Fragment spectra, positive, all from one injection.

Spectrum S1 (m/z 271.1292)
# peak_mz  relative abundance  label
121.0754  45  C7H9N2+
131.0597  36  C8H7N2+
132.0668  33  C8H8N2+•
133.0757  63  C8H9N2+
134.0827  48  C8H10N2+•
135.0912  32  C8H11N2+
145.0756  78  C9H9N2+
147.0910  72  C9H11N2+
159.0910  57  C10H11N2+
161.0716  26  C9H9N2O+
161.1071  35  C10H13N2+
163.0864  52  C9H11N2O+
175.0859  67  C10H11N2O+ (C2H8O4 lost)
177.1028  34  C10H13N2O+ (C2H6O4 lost)
181.0965  30  C9H13N2O2+ (C3H6O3 lost)
187.0868  100  C11H11N2O+ (CH8O4 lost)
189.1020  80  C11H13N2O+ (CH6O4 lost)
193.0969  39  C10H13N2O2+ (C2H6O3 lost)
205.0965  58  C11H13N2O2+ (CH6O3 lost)
217.0968  39  C12H13N2O2+ (3 H2O lost)
223.1075  53  C11H15N2O3+ (CH4O2 lost)
235.1086  32  C12H15N2O3+ (2 H2O lost)
Interpretation: Tentatively OCC(O)C=Cc1cnc(CC(O)C(O)CO)cn1 or a related isomer (C12H18N2O5, [M+H]+). Elutes at 130 s.
Ranked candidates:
- OCC(O)C=Cc1cnc(CC(O)C(O)CO)cn1 as [M+H]+ (0.34)
- 4-[6-(2,3,4-trihydroxybutyl)pyrazin-2-yl]butane-1,2,3-triol, OCC(O)C(O)Cc1cncc(CC(O)C(O)CO)n1 as [M+H-H2O]+ (0.06)
- something else (0.60)

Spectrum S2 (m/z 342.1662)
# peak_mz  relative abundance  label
84.0812  24  C5H10N+
130.0870  15  C6H12NO2+
148.1113  24  C10H14N+
150.0555  25  C8H8NO2+
162.0910  14  C10H12NO+
176.1066  32  C11H14NO+
200.1055  14  C13H14NO+
201.1057  11
202.0851  52  C12H12NO2+
209.1264  7
216.1025  8  C13H14NO2+
218.1216  11
219.1129  100  C12H15N2O2+
220.1138  19
234.1141  8  C13H16NO3+
237.1235  18  C12H17N2O3+
244.0960  29  C14H14NO3+ (CH10N2O3 lost)
261.1226  27  C14H17N2O3+ (CH7NO3 lost)
265.1179  41  C13H17N2O4+ (C2H7NO2 lost)
279.1355  12  C14H19N2O4+ (CH5NO2 lost)
289.1170  21  C15H17N2O4+ (2 H2O + NH3 lost)
307.1273  14  C15H19N2O5+ (H2O + NH3 lost)
Interpretation: Ion formula probably C15H24N3O6+. Elutes at 131 s.

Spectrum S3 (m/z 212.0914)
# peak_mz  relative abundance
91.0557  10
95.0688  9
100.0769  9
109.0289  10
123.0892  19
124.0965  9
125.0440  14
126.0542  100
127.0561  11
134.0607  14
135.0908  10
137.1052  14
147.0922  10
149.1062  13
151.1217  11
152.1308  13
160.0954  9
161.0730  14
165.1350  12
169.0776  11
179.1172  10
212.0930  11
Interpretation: C10H14NO4+; most likely C10H13NO4 as [M+H]+. No structure assigned. Elutes at 133 s.

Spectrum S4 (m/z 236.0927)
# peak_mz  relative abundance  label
111.0422  18
115.0519  13
128.0505  13  C9H6N+
130.0667  18
135.0919  12
143.0719  19  C10H9N+•
144.0790  43
145.0794  14
146.0833  21
154.0651  16  C11H8N+ (CH6O4 lost)
157.0504  28  C7H9O4+ (C5H5N lost)
157.0762  13
158.0606  18  C10H8NO+ (C2H6O3 lost)
159.0898  16
163.0866  13
164.0735  14
172.0743  97  C11H10NO+ (CH2O2 + H2O lost)
173.0779  11
178.0878  16
200.0697  100  C12H10NO2+ (2 H2O lost)
201.0708  16
202.0994  14
Interpretation: C12H14NO4+; most likely C12H13NO4 as [M+H]+. No structure assigned. Elutes at 135 s.

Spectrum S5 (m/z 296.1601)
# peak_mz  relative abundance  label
94.0672  13
130.0636  14
133.0736  68
134.0758  13
147.0935  15
148.0761  11  C9H10NO+
149.0683  12
161.1111  13
175.0868  87  C10H11N2O+
176.0858  18
177.0988  13
193.0984  16  C10H13N2O2+
203.1308  13  C13H17NO+•
217.0901  11
219.1101  16
261.1180  17
277.1541  11
278.1482  35  C14H20N3O3+ (H2O lost)
279.1318  100  C14H19N2O4+ (NH3 lost)
280.1317  14
294.1508  12
296.1613  25  precursor
Interpretation: C14H22N3O4+; most likely C14H21N3O4 as [M+H]+. No structure assigned. Elutes at 135 s.

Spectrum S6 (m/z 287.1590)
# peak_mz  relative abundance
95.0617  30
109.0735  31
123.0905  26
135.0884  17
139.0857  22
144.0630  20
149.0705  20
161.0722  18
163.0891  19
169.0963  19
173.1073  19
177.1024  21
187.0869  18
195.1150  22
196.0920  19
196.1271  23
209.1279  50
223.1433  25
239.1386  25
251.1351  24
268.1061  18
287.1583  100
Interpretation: Mass differences fit CH2O2 + H2O to 223.1433. No confident formula. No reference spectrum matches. Elutes at 138 s.

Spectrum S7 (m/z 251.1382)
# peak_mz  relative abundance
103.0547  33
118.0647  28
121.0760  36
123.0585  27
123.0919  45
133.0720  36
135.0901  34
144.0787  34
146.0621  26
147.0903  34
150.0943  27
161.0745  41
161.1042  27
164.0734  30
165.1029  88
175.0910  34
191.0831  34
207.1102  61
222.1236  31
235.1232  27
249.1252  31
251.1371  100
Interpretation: Ion formula probably C13H19N2O3+. Elutes at 140 s.

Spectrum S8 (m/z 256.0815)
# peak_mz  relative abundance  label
84.0440  36  C4H6NO+
94.0647  56  C6H8N+
108.0777  31
112.0819  28
122.0601  67  C7H8NO+
134.0592  39  C8H8NO+
135.0548  26
136.0771  65
138.0536  26  C7H8NO2+
148.0790  27
150.0536  100
164.0703  88  C9H10NO2+ (C2H4O4 lost)
165.0730  32
166.0482  42
168.0635  38
180.0658  27  C9H10NO3+ (C2H4O3 lost)
182.0805  28  C9H12NO3+ (C2H2O3 lost)
192.0647  81  C10H10NO3+ (CH2O2 + H2O lost)
194.0432  72  C9H8NO4+ (C2H6O2 lost)
196.0607  94  C9H10NO4+ (C2H4O2 lost)
210.0753  48  C10H12NO4+ (CH2O2 lost)
238.0714  74  C11H12NO5+ (H2O lost)
Interpretation: Ion formula C11H14NO6+; adduct and structure open. Elutes at 141 s.

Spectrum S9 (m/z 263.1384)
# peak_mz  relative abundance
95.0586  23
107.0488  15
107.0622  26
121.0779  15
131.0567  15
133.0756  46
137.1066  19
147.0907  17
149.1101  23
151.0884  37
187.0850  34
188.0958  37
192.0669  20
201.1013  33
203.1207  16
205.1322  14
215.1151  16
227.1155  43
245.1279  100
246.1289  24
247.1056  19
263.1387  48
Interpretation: Ion formula probably C14H19N2O3+. The call may need more than this one scan. Elutes at 146 s.

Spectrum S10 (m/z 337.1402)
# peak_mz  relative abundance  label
110.9768  9
133.0711  10
135.0938  13
145.0744  12
151.0850  8
173.0710  13  C10H9N2O+
190.0971  11
193.1002  15  C15H13+
194.0864  10
203.0791  11
206.1355  17
209.0951  12  C15H13O+
219.1134  15  C12H15N2O2+
231.1060  10
233.0924  16  C12H13N2O3+
238.1184  9
260.1107  12  C11H18NO6+ (C5H3N lost)
291.1342  11  C15H19N2O4+ (CH2O2 lost)
319.1290  100  C16H19N2O5+ (H2O lost)
320.1320  17
335.1566  16
337.1371  54  precursor
Interpretation: Ion formula probably C16H21N2O6+. The call may need more than this one scan. Elutes at 150 s.

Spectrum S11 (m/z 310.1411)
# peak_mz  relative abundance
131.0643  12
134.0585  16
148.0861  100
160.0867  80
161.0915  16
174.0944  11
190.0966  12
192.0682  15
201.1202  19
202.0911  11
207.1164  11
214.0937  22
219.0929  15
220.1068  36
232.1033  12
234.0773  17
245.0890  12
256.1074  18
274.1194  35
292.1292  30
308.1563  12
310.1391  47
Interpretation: Mass differences fit H2O to 292.1292, 2 H2O to 274.1194. Candidate ion formulas, none certain: C14H20N3O5+ 0.10. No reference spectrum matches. Elutes at 151 s.

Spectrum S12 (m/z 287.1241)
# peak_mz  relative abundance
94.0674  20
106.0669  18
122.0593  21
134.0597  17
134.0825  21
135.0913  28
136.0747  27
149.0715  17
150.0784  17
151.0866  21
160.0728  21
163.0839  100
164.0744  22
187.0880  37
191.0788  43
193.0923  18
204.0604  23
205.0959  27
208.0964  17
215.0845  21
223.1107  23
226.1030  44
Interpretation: Fragments with one fitting formula: 135.0913 C8H11N2+. No confident formula. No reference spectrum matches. Elutes at 151 s.

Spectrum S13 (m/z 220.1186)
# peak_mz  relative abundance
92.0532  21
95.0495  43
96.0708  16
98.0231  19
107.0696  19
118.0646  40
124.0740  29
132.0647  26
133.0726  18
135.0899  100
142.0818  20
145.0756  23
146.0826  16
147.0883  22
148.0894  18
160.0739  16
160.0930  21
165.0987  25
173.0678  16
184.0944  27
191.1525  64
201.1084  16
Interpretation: Ion formula probably C9H18NO5+. Elutes at 159 s.

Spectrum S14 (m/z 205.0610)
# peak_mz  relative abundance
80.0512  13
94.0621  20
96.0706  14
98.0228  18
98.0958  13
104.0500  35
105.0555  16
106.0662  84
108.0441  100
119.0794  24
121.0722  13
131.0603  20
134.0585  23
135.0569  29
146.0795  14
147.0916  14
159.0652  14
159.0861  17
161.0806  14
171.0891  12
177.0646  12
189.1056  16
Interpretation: Ion formula probably C10H9N2O3+. Elutes at 161 s.

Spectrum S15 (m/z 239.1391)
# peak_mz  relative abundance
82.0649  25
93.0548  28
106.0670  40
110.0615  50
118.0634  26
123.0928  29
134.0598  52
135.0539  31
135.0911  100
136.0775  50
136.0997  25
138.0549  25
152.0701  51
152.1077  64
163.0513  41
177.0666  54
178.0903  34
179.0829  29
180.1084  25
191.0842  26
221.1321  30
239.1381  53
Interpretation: Ion formula probably C12H19N2O3+. Elutes at 161 s.

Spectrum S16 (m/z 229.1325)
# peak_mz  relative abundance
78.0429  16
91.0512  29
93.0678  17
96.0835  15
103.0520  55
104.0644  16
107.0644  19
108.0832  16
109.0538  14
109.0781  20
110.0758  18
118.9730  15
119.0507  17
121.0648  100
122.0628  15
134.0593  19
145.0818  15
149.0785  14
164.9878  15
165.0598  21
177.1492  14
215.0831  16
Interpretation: Ion formula probably C14H17N2O+. This scan alone may not settle the call. Much of the strong signal is not assigned to this ion. Elutes at 166 s.

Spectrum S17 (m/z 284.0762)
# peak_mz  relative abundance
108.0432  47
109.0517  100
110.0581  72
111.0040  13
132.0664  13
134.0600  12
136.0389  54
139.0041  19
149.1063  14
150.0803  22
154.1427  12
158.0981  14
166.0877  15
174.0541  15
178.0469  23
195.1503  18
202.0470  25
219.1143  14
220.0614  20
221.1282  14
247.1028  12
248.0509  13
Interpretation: Ion formula probably C12H14NO7+. Elutes at 168 s.

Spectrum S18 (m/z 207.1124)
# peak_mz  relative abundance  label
81.0321  8
91.0562  11
95.0591  7  C5H7N2+
114.0603  7
117.0534  17
119.0599  8  C7H7N2+ (C4H8O2 lost)
120.0729  7
130.0597  9
131.0586  10
133.0813  7
139.0819  8
145.0749  54  C9H9N2+ (C2H6O2 lost)
146.0837  100  C9H10N2+•
147.0879  17
148.0746  17  C9H10NO+ (C2H5NO lost)
148.0960  11
150.1104  8
164.0692  9  C9H10NO2+ (C2H5N lost)
165.1021  7  C9H13N2O+ (C2H2O lost)
166.0904  7
196.0669  7
207.1109  31  precursor
Interpretation: C11H15N2O2+; most likely C11H14N2O2 as [M+H]+. No structure assigned. Elutes at 169 s.

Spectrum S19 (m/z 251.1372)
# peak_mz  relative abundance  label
95.0618  5
117.0677  6
124.0800  6
132.0790  7
134.0848  6  C8H10N2+•
135.0732  6
145.0750  22  C9H9N2+
147.0916  9  C9H11N2+
148.0959  6  C6H14NO3+
160.0730  7
160.0999  46  C10H12N2+•
161.0676  9
161.1060  19
173.1066  12  C11H13N2+ (C2H6O3 lost)
174.0624  7
175.0913  6
176.0907  8
189.1010  11  C11H13N2O+ (C2H6O2 lost)
192.0744  5
233.1277  7  C13H17N2O2+ (H2O lost)
249.1232  18
251.1382  100  precursor
Interpretation: C13H19N2O3+; most likely C13H18N2O3 as [M+H]+. No structure assigned. This scan alone may not settle the call. Elutes at 169 s.

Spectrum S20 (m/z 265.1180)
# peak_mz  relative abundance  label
84.0434  13  C4H6NO+
107.0594  10  C6H7N2+
120.0493  11
121.0752  32  C7H9N2+
127.0388  8  C6H7O3+
130.0514  9
136.0755  100  C8H10NO+
137.0752  14
146.0805  8  C6H12NO3+
148.0764  8  C9H10NO+
149.1077  14  C9H13N2+
150.1178  10
161.0699  10  C9H9N2O+
174.0765  11  C7H12NO4+ (C6H5N lost)
175.0869  34  C10H11N2O+ (C3H6O3 lost)
176.0872  8
179.0788  21
190.0752  9
203.0841  10
207.1161  8
221.0849  8
265.1187  31  precursor
Interpretation: C13H17N2O4+; most likely C13H16N2O4 as [M+H]+. No structure assigned. Elutes at 171 s.

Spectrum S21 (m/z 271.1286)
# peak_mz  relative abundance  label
97.0292  21  C5H5O2+
121.0757  55  C7H9N2+
131.0600  64  C8H7N2+
132.0687  42  C8H8N2+•
133.0734  68
135.0900  31
136.0949  21
145.0753  100  C9H9N2+
159.0919  74  C10H11N2+
161.0733  23
163.0847  28
164.0959  24
174.0783  23  C10H10N2O+•
175.0896  54
187.0872  64  C11H11N2O+ (CH8O4 lost)
189.1027  22  C11H13N2O+ (CH6O4 lost)
205.0959  50  C11H13N2O2+ (CH6O3 lost)
207.1114  21  C11H15N2O2+ (CH2O2 + H2O lost)
217.0960  22  C12H13N2O2+ (3 H2O lost)
223.1059  26  C11H15N2O3+ (CH4O2 lost)
235.1089  22  C12H15N2O3+ (2 H2O lost)
253.1181  32  C12H17N2O4+ (H2O lost)
Interpretation: C12H19N2O5+; most likely C12H18N2O5 as [M+H]+. No structure assigned. Elutes at 172 s.
Ranked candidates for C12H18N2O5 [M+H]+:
- 6-(phenylhydrazinylidene)hexane-1,2,3,4,5-pentol, OCC(O)C(O)C(O)C(O)C=NNc1ccccc1 (0.19)
- OCC(O)C=Cc1cnc(CC(O)C(O)CO)cn1 (0.09)
- Cc1cc(NC(CO)(CO)CO)cc(C(=O)O)c1N (0.03)
- something else (0.69)

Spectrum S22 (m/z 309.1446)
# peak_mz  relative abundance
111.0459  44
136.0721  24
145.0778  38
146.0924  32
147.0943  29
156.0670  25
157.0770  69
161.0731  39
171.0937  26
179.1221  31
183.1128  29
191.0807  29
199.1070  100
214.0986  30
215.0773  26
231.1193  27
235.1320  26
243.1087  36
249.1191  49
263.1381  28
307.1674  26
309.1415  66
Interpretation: Mass differences fit CH2O2 to 263.1381. No confident formula. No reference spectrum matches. Elutes at 176 s.

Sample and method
Sample origin: Solanum tuberosum
Instrument: maXis Impact
Method: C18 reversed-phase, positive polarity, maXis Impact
Flesh color: Purple
Material: potato tuber
Treatment: Chips
Strain: All Blue
Dataset: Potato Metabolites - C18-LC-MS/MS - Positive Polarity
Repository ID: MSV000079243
